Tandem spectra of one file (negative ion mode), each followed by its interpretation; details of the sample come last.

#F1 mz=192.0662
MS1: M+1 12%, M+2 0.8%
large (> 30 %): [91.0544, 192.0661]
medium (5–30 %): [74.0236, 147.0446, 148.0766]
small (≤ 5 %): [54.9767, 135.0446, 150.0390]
Likely N-Formyl-phenylalanine, O=CNC(Cc1ccccc1)C(=O)O (C10H11NO3, [M-H]-). Likely class: Carboxylic acids and derivatives. Estimated probability 0.79. tR 47 s. Collision energy 57.
Annotated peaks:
- 74.0236 C2H4NO2- glycinate
- 91.0544 C7H7- loss of C3H3NO3
- 135.0446 C8H7O2- loss of C2H3NO
- 147.0446 C9H7O2- loss of CH3NO
- 148.0766 C9H10NO- loss of CO2
- 192.0661 precursor
Possible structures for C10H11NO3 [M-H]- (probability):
- 0.79 N-Formyl-phenylalanine, O=CNC(Cc1ccccc1)C(=O)O
- 0.21 something else

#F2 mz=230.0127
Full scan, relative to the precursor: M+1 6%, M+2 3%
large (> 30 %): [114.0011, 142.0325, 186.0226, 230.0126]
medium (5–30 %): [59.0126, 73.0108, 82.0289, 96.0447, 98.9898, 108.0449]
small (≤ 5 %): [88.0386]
[M-H]- of C8H9NO5S; best candidate, uncertain: O=C(O)C1CSC2(C(=O)O)CCC(=O)N12. Likely class: Carboxylic acids and derivatives. Estimated probability 0.54. tR 48 s. Collision energy 57.
Annotated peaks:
- 59.0126 C2H3O2- loss of C6H5NO3S
- 73.0108 C3H5S- loss of C5H3NO5
- 82.0289 C4H4NO- loss of C4H4O4S
- 96.0447 C5H6NO- loss of C3H2O4S
- 98.9898 C4H3OS- loss of C4H5NO4
- 108.0449 C6H6NO- loss of C2H2O4S
- 114.0011 C4H4NOS- loss of C4H4O4
- 142.0325 C6H8NOS- loss of C2O4
- 186.0226 C7H8NO3S- loss of CO2
- 230.0126 precursor
Possible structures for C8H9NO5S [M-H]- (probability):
- 0.54 O=C(O)C1CSC2(C(=O)O)CCC(=O)N12
- 0.46 something else

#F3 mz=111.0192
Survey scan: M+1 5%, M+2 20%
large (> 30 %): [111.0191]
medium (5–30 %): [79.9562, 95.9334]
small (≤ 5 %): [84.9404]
Likely inorganic or metal-containing ion. Estimated probability 0.80. tR 48 s. Collision energy 57.

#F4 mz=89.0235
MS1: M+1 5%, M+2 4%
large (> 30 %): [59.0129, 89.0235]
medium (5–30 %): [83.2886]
C3H5O3-; most likely C3H6O3 as [M-H]-. No structure assigned. A better scan would help confirm this. Estimated probability 0.74. tR 49 s. Collision energy 57.
Annotated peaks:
- 59.0129 C2H3O2- loss of CH2O
- 89.0235 precursor
Possible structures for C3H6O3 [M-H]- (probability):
- 0.05 3-hydroxypropionic acid, O=C(O)CCO
- 0.03 Methoxyacetic acid, COCC(=O)O
- 0.03 3-(hydroxymethyl)oxiran-2-ol, OCC1OC1O
- 0.89 something else

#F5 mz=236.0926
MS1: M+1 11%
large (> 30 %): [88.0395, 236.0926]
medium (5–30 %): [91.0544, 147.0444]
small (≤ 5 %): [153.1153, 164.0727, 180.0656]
Likely N-lactoyl-phenylalanine, CC(O)C(=O)NC(Cc1ccccc1)C(=O)O or a close isomer (C12H15NO4, [M-H]-). Likely class: Carboxylic acids and derivatives. Estimated probability 0.73. tR 49 s. Collision energy 57.
Annotated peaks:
- 88.0395 C3H6NO2- loss of C9H8O2
- 91.0544 C7H7- loss of C5H7NO4
- 147.0444 C9H7O2- loss of C3H7NO2
- 180.0656 C9H10NO3- loss of C3H4O
- 236.0926 precursor
Possible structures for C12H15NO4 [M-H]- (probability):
- 0.48 N-lactoyl-phenylalanine, CC(O)C(=O)NC(Cc1ccccc1)C(=O)O
- 0.11 1-carboxyethylphenylalanine, CC(NC(Cc1ccccc1)C(=O)O)C(=O)O
- 0.03 2-[(2-methoxyacetyl)amino]-3-phenylpropanoic acid, COCC(=O)NC(Cc1ccccc1)C(=O)O
- 0.38 something else

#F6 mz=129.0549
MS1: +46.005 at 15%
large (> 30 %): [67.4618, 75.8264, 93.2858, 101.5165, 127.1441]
Best ion formula, uncertain: C6H9O3-. A better scan would help confirm this. Some main peaks are unassigned, so the spectrum may be mixed. tR 49 s. Collision energy 57.

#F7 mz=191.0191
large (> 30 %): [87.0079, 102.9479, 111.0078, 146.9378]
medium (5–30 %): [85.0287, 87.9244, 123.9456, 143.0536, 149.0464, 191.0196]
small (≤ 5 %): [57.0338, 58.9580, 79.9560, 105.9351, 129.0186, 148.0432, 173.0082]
[M-H]- of C6H8O7: Citric acid, O=C(O)CC(O)(CC(=O)O)C(=O)O. Some main peaks are unassigned, so the spectrum may be mixed. The spectrum may be mixed. tR 49 s. Collision energy 57.

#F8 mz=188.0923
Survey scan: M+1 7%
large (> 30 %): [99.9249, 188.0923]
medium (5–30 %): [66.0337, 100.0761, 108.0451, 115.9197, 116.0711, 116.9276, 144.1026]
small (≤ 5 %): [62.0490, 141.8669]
C8H14NO4-; most likely C8H15NO4 as [M-H]-. No structure assigned. Likely class: Carboxylic acids and derivatives. Estimated probability 0.97. tR 50 s. Collision energy 57.
Annotated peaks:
- 66.0337 C4H4N- loss of C4H10O4
- 100.0761 C5H10NO- loss of C3H4O3
- 108.0451 C6H6NO- loss of C2H8O3
- 116.0711 C5H10NO2- loss of C3H4O2
- 144.1026 C7H14NO2- loss of CO2
- 188.0923 precursor
Possible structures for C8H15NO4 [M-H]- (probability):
- 0.31 N-Lactoyl-valine (N-Lac-Val), CC(O)C(=O)NC(C(=O)O)C(C)C
- 0.04 2-[(2-methoxyacetyl)amino]-3-methylbutanoic acid, COCC(=O)NC(C(=O)O)C(C)C
- 0.04 1-carboxyethylvaline, CC(NC(C(=O)O)C(C)C)C(=O)O
- 0.61 something else

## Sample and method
Mass spectrometer: Thermo Q Exactive HF hybrid Orbitrap
Preparation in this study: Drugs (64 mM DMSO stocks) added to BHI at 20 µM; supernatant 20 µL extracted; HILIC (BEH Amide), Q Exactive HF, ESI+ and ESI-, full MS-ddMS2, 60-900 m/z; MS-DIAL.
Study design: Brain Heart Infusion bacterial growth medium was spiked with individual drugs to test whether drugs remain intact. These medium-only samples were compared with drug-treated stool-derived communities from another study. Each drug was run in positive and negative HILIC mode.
Run details: medium: Brain Heart Infusion; run type: medium control; treatment: Dexchlorpheniraminemaleate; material: bacterial growth medium; dose: 20 µM
Data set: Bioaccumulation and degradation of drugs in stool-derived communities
